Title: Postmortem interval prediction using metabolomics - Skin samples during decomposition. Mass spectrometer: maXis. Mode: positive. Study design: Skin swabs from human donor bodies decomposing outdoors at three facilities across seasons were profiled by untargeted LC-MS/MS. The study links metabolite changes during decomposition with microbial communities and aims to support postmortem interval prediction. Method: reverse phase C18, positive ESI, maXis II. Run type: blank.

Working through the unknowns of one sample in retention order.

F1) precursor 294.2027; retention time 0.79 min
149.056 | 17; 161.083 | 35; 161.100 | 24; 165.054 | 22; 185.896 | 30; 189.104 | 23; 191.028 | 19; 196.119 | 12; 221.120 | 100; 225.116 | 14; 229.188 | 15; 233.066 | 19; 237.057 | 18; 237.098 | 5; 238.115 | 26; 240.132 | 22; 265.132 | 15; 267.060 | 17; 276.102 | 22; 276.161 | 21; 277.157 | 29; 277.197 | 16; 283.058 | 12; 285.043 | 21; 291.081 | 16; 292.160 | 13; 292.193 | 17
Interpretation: Tentative composition C17H28NO3+. This scan alone may not settle the call. Much of the strong signal is not assigned to this ion.

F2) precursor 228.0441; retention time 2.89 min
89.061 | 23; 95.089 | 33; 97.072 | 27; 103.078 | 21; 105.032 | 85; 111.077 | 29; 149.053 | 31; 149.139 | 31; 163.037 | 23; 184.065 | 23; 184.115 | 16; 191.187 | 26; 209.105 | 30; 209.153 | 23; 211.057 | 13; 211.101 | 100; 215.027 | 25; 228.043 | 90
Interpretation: Low-mass fragments fit 89.061 C4H9O2+. Possible markers: 89.061 (polyethylene glycol unit).

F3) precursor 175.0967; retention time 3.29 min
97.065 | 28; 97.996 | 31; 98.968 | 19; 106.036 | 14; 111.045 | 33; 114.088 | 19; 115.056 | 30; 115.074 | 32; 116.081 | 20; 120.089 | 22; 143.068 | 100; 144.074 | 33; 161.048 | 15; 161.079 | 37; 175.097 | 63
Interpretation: Tentative composition C8H15O4+. Much of the strong signal is not assigned to this ion.

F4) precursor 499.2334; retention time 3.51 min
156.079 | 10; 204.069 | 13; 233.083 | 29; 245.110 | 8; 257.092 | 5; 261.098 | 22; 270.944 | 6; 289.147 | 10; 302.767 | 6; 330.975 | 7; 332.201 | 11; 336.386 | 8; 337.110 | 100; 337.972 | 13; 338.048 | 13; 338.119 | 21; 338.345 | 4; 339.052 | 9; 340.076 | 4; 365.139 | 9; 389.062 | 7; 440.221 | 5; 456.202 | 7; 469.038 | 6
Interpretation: Tentative composition C26H36NaO8+. This ion alone may not settle the call. Much of the strong signal is not assigned to this ion.
